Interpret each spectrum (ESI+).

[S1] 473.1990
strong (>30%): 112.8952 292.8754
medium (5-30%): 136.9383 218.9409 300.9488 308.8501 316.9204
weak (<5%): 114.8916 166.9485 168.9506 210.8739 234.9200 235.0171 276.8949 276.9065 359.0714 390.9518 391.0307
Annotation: Best ion formula, uncertain: C20H34NaO11+. Another ion of the same compound would help confirm this. tR 0.4 min.

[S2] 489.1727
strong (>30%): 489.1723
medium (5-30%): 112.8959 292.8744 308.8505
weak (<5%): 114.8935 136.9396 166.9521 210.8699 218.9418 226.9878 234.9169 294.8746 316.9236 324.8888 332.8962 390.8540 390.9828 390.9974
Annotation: Best ion formula, uncertain: C20H34KO11+. Another ion of the same compound would help confirm this. tR 0.4 min.

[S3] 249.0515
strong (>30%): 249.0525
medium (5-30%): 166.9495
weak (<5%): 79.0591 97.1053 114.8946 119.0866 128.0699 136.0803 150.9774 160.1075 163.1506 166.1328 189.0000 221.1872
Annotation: Reads as inorganic or metal-containing ion. (p = 0.80). tR 0.4 min.

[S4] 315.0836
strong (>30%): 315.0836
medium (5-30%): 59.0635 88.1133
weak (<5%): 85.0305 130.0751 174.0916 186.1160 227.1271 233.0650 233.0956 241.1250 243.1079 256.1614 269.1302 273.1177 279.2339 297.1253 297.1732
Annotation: Small ions: 88.1133 C5H14N+. tR 0.5 min.

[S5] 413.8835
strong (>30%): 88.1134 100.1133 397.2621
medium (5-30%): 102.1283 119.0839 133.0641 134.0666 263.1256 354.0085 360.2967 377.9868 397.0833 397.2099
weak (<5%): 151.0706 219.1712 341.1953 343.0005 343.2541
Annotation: Small ions: 102.1283 C6H16N+, 100.1133 C6H14N+. tR 0.6 min.

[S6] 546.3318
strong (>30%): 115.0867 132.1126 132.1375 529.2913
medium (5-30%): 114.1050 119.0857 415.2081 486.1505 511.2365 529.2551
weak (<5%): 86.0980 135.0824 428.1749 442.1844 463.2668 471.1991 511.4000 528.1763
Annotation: Small ions: 132.1375 C7H18NO+, 132.1126 C5H14N3O+, 115.0867 C5H11N2O+. tR 0.6 min.

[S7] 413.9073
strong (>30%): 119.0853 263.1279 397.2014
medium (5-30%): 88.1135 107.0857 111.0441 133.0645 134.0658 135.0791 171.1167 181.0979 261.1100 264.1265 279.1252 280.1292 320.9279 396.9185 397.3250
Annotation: Small ions: 171.1167 C13H15+, 119.0853 C9H11+, 107.0857 C8H11+. tR 0.7 min.

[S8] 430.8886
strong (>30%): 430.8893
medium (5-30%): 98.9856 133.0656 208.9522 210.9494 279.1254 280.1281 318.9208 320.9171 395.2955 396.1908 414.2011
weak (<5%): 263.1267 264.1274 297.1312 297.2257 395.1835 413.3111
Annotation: Reads as inorganic or metal-containing ion. (p = 0.80). tR 0.7 min.

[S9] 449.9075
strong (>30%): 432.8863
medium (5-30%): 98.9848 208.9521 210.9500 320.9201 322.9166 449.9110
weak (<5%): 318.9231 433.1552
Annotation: Reads as inorganic or metal-containing ion. (p = 0.80). tR 0.8 min.

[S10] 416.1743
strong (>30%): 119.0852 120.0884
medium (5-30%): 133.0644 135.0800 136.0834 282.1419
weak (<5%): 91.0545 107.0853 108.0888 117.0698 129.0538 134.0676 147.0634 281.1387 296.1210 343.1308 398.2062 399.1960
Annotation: Unassigned. tR 0.8 min.

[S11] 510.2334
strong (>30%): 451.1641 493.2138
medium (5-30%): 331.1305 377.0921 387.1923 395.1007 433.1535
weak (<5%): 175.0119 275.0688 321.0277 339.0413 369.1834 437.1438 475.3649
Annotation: Best ion formula, uncertain: C22H42NO8P2+. A better scan would help confirm this. (p = 0.58). tR 0.8 min.

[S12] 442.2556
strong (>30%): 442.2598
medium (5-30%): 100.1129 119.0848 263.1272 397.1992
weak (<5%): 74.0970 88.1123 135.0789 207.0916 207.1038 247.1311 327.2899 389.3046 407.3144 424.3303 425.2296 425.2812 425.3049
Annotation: Neutral losses: C2H7N to 397.1992. Best ion formula, uncertain: C26H36NO5+. (p = 0.56). tR 0.8 min.

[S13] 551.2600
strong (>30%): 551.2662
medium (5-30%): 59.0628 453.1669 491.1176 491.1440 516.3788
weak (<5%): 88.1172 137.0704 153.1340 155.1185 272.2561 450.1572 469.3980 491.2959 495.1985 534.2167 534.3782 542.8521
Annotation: Neutral losses: C4H8 to 495.1985. tR 0.9 min.

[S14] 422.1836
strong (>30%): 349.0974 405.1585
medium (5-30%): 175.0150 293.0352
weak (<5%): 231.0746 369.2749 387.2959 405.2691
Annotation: Neutral losses: NH3 to 405.1585. tR 0.9 min.

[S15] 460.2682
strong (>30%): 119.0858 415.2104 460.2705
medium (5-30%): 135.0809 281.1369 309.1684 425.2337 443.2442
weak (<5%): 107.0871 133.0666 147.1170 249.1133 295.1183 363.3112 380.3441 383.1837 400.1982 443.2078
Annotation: Neutral losses: NH3 to 443.2442, H2O + NH3 to 425.2337, C2H7N to 415.2104. Small ions: 147.1170 C11H15+, 119.0858 C9H11+. Ranked ion formulas (unconfirmed): C26H38NO6+ 0.58. If right, neutral C26H34O6, [M+NH4]+. tR 0.9 min.

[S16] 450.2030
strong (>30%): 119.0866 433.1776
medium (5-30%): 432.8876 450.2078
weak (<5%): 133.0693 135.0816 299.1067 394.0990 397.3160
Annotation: Neutral losses: NH3 to 433.1776. Small ions: 119.0866 C9H11+. Ranked ion formulas (unconfirmed): C25H28N3O5+ 0.69; C22H32N3O5S+ 0.12. tR 1.0 min.

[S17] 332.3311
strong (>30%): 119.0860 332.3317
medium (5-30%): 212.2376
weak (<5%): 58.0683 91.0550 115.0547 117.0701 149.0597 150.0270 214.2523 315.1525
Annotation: Likely dodecyl-[(4-ethylphenyl)methyl]-dimethylazanium, CCCCCCCCCCCC[N+](C)(C)Cc1ccc(CC)cc1 or a close isomer (C23H42N, [M]+). (p = 0.71). tR 1.0 min.
Candidates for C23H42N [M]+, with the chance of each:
  0.71 dodecyl-[(4-ethylphenyl)methyl]-dimethylazanium, CCCCCCCCCCCC[N+](C)(C)Cc1ccc(CC)cc1
  0.29 none of these

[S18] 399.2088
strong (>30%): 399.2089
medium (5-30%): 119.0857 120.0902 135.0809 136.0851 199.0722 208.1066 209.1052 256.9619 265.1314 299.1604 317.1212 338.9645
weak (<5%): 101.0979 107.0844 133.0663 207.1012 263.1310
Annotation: Small ions: 119.0857 C9H11+. tR 1.1 min.

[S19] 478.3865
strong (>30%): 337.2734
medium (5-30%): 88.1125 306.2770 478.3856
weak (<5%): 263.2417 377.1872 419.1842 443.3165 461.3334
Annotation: Best ion formula, uncertain: C29H52NO4+. A better scan would help confirm this. (p = 0.68). tR 1.2 min.

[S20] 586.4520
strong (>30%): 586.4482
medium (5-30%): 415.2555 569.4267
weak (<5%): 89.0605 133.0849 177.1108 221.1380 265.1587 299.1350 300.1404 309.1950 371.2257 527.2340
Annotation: Neutral losses: NH3 to 569.4267. Tentatively CCCCCCCCCCCOCCOCCOCCOCCOCCOCCOCCOCCOCCO or a related isomer (C29H60O10, [M+NH4]+). (p = 0.51). tR 1.2 min.
Candidates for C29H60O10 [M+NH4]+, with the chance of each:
  0.24 CCCCCCCCCCCOCCOCCOCCOCCOCCOCCOCCOCCOCCO
  0.05 CCCCCCCCCC(C)OCCOCCOCCOCCOCCOCCOCCOCCOCCO (in silico)
  0.71 none of these

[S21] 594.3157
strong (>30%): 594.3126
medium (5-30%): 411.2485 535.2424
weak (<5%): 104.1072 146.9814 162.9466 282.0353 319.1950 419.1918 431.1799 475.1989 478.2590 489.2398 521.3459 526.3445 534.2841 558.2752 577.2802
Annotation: Neutral losses: C3H9N to 535.2424. Best ion formula, uncertain: C29H50NNaO8P+. tR 1.3 min.

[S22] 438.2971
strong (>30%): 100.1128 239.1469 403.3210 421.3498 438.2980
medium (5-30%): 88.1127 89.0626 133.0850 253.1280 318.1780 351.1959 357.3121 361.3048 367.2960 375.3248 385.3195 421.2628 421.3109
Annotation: Composition C26H41NNaO3+; not identified further. Another ion of the same compound would help confirm this. tR 1.5 min.

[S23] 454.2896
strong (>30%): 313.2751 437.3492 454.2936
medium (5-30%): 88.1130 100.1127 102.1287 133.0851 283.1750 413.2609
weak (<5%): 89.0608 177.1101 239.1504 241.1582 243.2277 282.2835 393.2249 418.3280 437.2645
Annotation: Best ion formula, uncertain: C21H45NO7P+. A better scan would help confirm this. (p = 0.73). tR 1.5 min.

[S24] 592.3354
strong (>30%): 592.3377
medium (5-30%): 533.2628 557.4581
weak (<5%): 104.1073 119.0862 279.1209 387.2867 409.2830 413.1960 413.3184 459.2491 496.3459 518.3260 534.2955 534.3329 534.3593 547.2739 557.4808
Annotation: Neutral losses: C3H9N to 533.2628. A weak lead: LPC 22:5, C30H52NO7P, [M+Na]+. A better scan would help confirm this. (p = 0.54). tR 1.5 min.

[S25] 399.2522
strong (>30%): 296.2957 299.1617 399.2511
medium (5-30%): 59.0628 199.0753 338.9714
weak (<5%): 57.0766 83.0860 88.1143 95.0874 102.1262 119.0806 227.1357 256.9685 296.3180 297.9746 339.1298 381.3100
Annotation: Composition C18H40O7P+; not identified further. A better scan would help confirm this. tR 1.6 min.

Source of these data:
Sample origin: Homo sapiens
Clinical group: healthy control
Material: plasma
Method: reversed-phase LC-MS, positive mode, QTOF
Treatment: peak exercise
Study: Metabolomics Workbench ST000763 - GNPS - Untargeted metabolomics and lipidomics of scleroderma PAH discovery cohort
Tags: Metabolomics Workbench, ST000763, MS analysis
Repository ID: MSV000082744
